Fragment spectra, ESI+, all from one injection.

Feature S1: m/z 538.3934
over 50%: 281.0465,283.0488,341.3026 [C21H41O3+],359.3220 | 10 to 50%: 80.0502,95.0925,107.0825,109.1044,121.0687,149.1353,223.0712,256.2838,267.2702 [C18H35O+],283.2698,503.3860,505.1114 | up to 10%: 71.0874,73.0500,89.0605,147.0683,282.2873
Best ion formula, uncertain: C27H56NO9+. Confidence 0.53. Eluted at 9.1 min.

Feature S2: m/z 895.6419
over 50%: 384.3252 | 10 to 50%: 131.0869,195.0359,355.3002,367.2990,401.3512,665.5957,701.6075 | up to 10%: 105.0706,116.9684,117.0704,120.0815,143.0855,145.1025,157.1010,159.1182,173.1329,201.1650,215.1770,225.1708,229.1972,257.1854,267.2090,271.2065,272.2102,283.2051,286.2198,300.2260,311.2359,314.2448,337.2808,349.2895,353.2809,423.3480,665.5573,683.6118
Small ions: 145.1025 C11H13+, 105.0706 C8H9+. No formula scored well. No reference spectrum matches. Eluted at 9.3 min.

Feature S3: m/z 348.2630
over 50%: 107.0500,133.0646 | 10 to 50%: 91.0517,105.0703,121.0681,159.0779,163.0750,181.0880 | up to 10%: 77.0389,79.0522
Small ions: 105.0703 C8H9+, 77.0389 C6H5+. Formula candidates: C20H34N3O2+ (80% of fragment height). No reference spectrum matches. Eluted at 9.4 min.

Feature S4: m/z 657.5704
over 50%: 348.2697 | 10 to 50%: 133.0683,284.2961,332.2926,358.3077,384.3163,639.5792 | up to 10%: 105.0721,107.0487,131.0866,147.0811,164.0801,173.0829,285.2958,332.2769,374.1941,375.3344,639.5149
Best ion formula, uncertain: C40H78KN2O2+. This ion alone may not settle the call. Eluted at 9.3 min.

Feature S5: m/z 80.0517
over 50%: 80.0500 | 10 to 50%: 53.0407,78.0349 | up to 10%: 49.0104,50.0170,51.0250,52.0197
Composition C5H6N+; not identified further. Eluted at 9.1 min.

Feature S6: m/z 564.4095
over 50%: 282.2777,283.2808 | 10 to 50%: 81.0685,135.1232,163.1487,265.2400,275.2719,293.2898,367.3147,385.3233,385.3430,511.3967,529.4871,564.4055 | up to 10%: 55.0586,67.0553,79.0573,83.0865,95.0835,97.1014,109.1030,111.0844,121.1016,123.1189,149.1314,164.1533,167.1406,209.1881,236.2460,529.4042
Small ions: 163.1487 C12H19+, 97.1014 C7H13+, 83.0865 C6H11+. No formula scored well. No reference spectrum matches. Eluted at 9.1 min.

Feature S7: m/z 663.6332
over 50%: 645.6277 [C42H81N2O2+] | 10 to 50%: 364.3577 [C24H46NO+],381.3828 [C24H49N2O+],663.6391 [C42H83N2O3+ (precursor)] | up to 10%: 100.1130 [C6H14N+],646.6377
Likely formula C42H82N2O3 ([M+H]+, ion C42H83N2O3+). Class: Fatty Acyls. Confidence 0.76. Eluted at 9.2 min.
Ranked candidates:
CCCCCCC(O)CCCCCCCCCCC(=O)NCCCCCCNC(=O)CCCCCCCCCCC(O)CCCCCC as [M+H-H2O]+ (0.06)
CCCCCCCCC=CCCCCCCCC(=O)NCCCCCCNC(=O)CCCCCCCCCCC(O)CCCCCC as [M+H]+ (in silico) (0.06)
other (0.88)

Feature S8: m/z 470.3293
over 50%: 80.0503 [C5H6N+] | 10 to 50%: 89.0597,149.0208,417.3814,417.4117,435.3655 | up to 10%: 81.0700 [C6H9+],83.0908,95.0839,97.1016,121.0998,125.1000
Composition C29H44NO4+; not identified further. This scan alone may not settle the call. Confidence 0.93. Eluted at 9.4 min.

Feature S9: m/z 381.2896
over 50%: 94.0662 [C6H8N+],255.1484 [C16H19N2O+],297.1908,339.2426 [C22H31N2O+],381.2930 [C25H37N2O+ (precursor)] | 10 to 50%: 136.1079,213.1025 [C13H13N2O+] | up to 10%: 69.0708 [C5H9+],71.0837,85.1035,95.0855 [C7H11+]
[M+H]+ of C25H36N2O; a weak lead is 1,3-bis[2,6-di(propan-2-yl)phenyl]urea, CC(C)c1cccc(C(C)C)c1NC(=O)Nc1c(C(C)C)cccc1C(C)C or something close to it. Class: Benzene and substituted derivatives. Confidence 0.52. Eluted at 9.5 min.
Ranked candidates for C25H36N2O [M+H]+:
1,3-bis[2,6-di(propan-2-yl)phenyl]urea, CC(C)c1cccc(C(C)C)c1NC(=O)Nc1c(C(C)C)cccc1C(C)C (0.37)
other (0.63)

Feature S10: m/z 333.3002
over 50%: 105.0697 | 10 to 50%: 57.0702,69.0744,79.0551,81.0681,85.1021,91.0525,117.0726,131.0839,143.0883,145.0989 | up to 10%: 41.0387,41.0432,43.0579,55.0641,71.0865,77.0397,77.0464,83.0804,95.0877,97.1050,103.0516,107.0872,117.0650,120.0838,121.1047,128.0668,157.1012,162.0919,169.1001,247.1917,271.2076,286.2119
Small ions: 85.1021 C6H13+, 79.0551 C6H7+, 77.0397 C6H5+, 71.0865 C5H11+, 57.0702 C4H9+. Formula candidates: C19H41O4+ (46% of fragment height). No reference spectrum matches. Eluted at 9.3 min.

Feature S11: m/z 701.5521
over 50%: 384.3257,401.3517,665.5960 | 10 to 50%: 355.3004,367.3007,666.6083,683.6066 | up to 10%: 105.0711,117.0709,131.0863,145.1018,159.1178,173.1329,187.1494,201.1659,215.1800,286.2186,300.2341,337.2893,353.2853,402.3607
Small ions: 131.0863 C10H11+, 117.0709 C9H9+, 105.0711 C8H9+. No formula scored well. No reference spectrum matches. Eluted at 9.3 min.

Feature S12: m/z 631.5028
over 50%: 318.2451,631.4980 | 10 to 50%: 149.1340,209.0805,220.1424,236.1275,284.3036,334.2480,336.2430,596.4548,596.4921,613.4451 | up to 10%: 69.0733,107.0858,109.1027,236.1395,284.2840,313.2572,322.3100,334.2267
Small ions: 149.1340 C11H17+, 109.1027 C8H13+. No formula scored well. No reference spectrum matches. Eluted at 9.4 min.

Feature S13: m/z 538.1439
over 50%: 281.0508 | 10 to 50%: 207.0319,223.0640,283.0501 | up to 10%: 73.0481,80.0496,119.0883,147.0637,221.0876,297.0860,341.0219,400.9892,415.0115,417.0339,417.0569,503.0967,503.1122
Reads as siloxane background ion. Confidence 0.95. Eluted at 9.5 min.

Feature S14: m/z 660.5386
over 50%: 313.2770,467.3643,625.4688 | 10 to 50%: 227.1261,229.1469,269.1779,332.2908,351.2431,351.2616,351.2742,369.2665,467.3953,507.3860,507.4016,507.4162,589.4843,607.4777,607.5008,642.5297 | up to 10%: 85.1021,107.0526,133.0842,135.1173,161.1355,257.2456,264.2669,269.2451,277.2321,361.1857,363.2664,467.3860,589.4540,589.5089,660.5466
Precursor loses H2O to 642.5297. Small ions: 85.1021 C6H13+. No formula scored well. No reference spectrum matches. Eluted at 9.4 min.

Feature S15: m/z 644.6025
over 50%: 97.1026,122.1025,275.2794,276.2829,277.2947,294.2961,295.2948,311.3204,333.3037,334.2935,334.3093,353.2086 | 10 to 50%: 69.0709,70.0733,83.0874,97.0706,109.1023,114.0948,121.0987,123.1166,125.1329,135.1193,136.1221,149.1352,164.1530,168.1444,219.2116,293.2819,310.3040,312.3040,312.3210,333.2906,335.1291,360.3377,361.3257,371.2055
Small ions: 125.1329 C9H17+, 109.1023 C8H13+, 97.1026 C7H13+, 69.0709 C5H9+. No formula scored well. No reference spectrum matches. Eluted at 9.4 min.

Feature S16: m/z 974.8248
over 50%: 665.5132 [C43H69O5+] | 10 to 50%: 245.1857,384.3235,401.3471,421.3458 [C30H45O+],552.4329,665.5732 [C41H77O6+] | up to 10%: 131.0837,355.2901,355.3091,358.2731 [C23H36NO2+],367.2993,439.3479,524.4340,534.4356,534.4462,615.4897,637.5222 [C42H69O4+],647.4634,647.5105,665.4278,665.6091,683.6641,701.6181,939.6796,974.8190 [C63H108NO6+ (precursor)]
Best ion formula, uncertain: C63H108NO6+. Eluted at 9.4 min.

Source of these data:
Source given for the study: unidentified soil organisms
Acquired on: TripleTOF 5600
Study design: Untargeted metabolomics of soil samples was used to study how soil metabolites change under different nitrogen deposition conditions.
Method: positive mode, TripleTOF 5600
Material: soil
Title: Nitrogen deposition soil samples
